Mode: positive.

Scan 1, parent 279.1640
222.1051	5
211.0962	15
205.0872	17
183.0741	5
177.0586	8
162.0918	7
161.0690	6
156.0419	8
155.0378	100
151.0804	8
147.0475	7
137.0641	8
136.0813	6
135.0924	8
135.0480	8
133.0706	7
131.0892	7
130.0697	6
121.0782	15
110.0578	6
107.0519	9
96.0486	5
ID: Ranked ion formulas (unconfirmed): C13H27O4S+ (46% of fragment height). Retention time: 4.3 min.

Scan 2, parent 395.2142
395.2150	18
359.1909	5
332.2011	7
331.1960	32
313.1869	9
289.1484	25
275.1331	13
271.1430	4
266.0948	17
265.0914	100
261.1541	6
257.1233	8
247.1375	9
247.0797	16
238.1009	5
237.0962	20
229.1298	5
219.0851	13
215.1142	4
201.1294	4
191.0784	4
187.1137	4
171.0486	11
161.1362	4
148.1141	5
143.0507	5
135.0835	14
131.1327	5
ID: Likely formula C22H26N4O3 ([M+H]+, ion C22H27N4O3+). This scan alone may not settle the call. Estimated probability 0.91. Retention time: 4.2 min.
Annotated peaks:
  395.2150 precursor
  359.1909 C22H23N4O+ loss of 2 H2O
  331.1960 C21H23N4+ loss of CH2O2 + H2O
  289.1484 C18H17N4+ loss of C4H10O3
  275.1331 C17H15N4+ loss of C5H12O3
  229.1298 C9H17N4O3+ loss of C13H10
  215.1142 C8H15N4O3+ loss of C14H12
  187.1137 C13H15O+
  148.1141 C10H14N+
  143.0507 C10H7O+
Structure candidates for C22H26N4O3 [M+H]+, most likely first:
  NC(N)=NCCCCNC(=O)C=Cc1ccc2c(c1)CC(c1ccc(O)cc1)O2 (0.07)
  N=C(N)NCCCCNC(=O)C=Cc1ccc(O)c(C=Cc2ccc(O)cc2)c1 (in silico) (0.05)
  N=C(N)NCCCCNC(=O)C(C=Cc1ccc(O)cc1)=Cc1ccc(O)cc1 (in silico) (0.05)
  other (0.83)

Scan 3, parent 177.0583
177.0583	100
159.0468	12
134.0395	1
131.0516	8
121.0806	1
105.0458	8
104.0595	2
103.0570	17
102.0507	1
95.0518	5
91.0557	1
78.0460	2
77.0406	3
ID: Mass differences fit H2O to 159.0468, CH2O2 to 131.0516, C2H2O3 to 103.0570. Retention time: 4.4 min.

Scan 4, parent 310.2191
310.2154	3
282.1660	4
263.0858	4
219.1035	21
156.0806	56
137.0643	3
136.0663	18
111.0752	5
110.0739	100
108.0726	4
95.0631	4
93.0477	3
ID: Ranked ion formulas (unconfirmed): C21H28NO+ (32% of fragment height). If right, neutral C21H27NO, [M+H]+. Retention time: 4.8 min.

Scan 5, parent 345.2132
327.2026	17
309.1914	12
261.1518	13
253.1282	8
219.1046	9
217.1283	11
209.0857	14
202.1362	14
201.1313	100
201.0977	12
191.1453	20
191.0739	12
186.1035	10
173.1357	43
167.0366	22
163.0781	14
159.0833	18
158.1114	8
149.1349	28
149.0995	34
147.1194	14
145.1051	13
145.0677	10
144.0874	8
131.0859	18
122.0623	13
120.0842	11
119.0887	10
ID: Ranked ion formulas (unconfirmed): C18H33O4S+ (78% of fragment height). Mass differences fit H2O to 327.2026, 2 H2O to 309.1914. Low-mass fragments fit 149.1349 C11H17+. Retention time: 4.8 min.

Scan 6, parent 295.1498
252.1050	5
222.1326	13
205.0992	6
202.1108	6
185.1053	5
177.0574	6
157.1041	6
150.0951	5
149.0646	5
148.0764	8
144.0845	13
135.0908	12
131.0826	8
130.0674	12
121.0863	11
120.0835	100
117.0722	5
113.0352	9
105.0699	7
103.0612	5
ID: Ranked ion formulas (unconfirmed): C15H23N2O2S+ (78% of fragment height). Retention time: 4.6 min.

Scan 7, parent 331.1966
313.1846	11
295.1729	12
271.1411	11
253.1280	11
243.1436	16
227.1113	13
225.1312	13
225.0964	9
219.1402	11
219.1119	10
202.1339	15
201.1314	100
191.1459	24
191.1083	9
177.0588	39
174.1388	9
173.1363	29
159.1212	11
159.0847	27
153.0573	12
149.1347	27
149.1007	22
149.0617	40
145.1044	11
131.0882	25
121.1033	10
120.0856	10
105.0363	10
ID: Ranked ion formulas (unconfirmed): C17H31O4S+ (88% of fragment height). Mass differences fit H2O to 313.1846. Low-mass fragments fit 149.1347 C11H17+, 121.1033 C9H13+. Retention time: 4.5 min.

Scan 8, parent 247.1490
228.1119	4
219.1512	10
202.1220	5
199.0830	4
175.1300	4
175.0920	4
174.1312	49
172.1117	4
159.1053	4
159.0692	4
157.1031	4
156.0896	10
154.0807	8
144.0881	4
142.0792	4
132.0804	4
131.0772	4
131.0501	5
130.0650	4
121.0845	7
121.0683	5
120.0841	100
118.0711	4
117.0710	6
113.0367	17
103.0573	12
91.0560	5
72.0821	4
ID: Ranked ion formulas (unconfirmed): C11H23N2O2S+ (71% of fragment height). Low-mass fragments fit 117.0710 C9H9+. Retention time: 4.1 min.

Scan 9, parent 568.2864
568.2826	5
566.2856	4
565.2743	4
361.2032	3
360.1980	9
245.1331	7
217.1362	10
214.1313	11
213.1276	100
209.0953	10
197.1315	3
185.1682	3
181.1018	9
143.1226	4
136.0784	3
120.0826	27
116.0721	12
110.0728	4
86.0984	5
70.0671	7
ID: Low-mass fragments fit 116.0721 C5H10NO2+, 70.0671 C4H8N+. Retention time: 4.2 min.

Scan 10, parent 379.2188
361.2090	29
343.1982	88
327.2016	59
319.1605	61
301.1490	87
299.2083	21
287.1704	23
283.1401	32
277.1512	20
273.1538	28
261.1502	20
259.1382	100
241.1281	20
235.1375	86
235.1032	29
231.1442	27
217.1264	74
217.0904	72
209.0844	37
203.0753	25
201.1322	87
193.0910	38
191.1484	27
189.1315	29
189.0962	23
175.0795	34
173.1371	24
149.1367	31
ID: Mass differences fit H2O to 361.2090, 2 H2O to 343.1982. Retention time: 4.7 min.

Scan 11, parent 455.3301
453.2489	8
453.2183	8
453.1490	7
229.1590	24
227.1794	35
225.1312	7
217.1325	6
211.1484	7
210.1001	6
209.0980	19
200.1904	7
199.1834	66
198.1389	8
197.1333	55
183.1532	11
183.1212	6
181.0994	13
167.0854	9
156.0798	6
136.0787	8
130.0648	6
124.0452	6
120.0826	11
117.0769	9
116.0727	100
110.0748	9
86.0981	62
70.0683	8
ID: Best ion formula, uncertain: C23H43N4O5+. This scan alone may not settle the call. Estimated probability 0.72. Retention time: 4.2 min.
Annotated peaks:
  227.1794 C17H23+
  211.1484 C16H19+
  209.0980 C15H13O+
  199.1834 C11H23N2O+
  197.1333 C15H17+
  181.0994 C9H13N2O2+
  167.0854 C13H11+
  130.0648 C9H8N+
  120.0826 C8H10N+
  116.0727 C5H10NO2+
  86.0981 C5H12N+

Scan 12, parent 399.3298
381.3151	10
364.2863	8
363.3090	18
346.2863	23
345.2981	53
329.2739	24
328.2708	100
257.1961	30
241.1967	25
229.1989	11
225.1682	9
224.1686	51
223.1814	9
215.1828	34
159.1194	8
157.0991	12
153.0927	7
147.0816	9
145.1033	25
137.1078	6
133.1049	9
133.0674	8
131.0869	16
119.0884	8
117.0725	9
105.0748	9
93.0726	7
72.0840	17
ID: Mass differences fit 2 H2O to 363.3090, 3 H2O to 345.2981. Low-mass fragments fit 131.0869 C10H11+. Retention time: 4.5 min.

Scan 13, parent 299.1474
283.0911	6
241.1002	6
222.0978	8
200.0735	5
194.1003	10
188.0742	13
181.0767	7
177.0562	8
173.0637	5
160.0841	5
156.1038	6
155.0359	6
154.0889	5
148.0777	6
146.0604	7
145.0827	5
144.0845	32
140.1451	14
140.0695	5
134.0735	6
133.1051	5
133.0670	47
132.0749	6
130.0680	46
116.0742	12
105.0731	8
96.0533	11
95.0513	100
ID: Low-mass fragments fit 140.1451 C9H18N+, 95.0513 C6H7O+. Retention time: 4.2 min.

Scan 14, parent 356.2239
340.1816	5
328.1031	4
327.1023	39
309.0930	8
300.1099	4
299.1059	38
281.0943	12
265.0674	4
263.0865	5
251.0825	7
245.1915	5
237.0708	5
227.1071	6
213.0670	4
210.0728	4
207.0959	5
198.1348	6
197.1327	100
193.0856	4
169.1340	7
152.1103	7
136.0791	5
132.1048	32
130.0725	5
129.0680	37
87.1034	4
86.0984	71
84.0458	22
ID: Best ion formula, uncertain: C22H30NO3+. Estimated probability 0.80. Retention time: 4.1 min.
Annotated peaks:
  245.1915 C17H25O+ loss of C5H5NO2
  227.1071 C15H15O2+ loss of C7H15NO
  197.1327 C15H17+ loss of C7H13NO3
  193.0856 C11H13O3+ loss of C11H17N
  86.0984 C5H12N+
  84.0458 C4H6NO+

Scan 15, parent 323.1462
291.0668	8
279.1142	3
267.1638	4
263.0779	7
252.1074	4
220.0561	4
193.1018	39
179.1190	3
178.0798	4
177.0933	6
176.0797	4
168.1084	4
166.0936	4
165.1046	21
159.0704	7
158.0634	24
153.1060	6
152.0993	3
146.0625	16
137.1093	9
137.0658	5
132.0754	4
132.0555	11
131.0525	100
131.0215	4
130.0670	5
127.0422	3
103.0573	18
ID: Low-mass fragments fit 137.1093 C8H13N2+, 130.0670 C9H8N+. Retention time: 4.6 min.

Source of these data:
Source given for the study: food fermentation metagenome
MS platform: maXis
Preparation in this study: Ethanol extraction of fermented liquids; C18 reversed-phase UHPLC, Bruker maXis Impact, positive polarity LC-MS/MS.
Setting: beverage
Food ontology: complex
Material: Beer
Method: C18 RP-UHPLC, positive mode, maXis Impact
Extract: ethanol
Project: GFOP - Food - Plate3 fermentedLQ
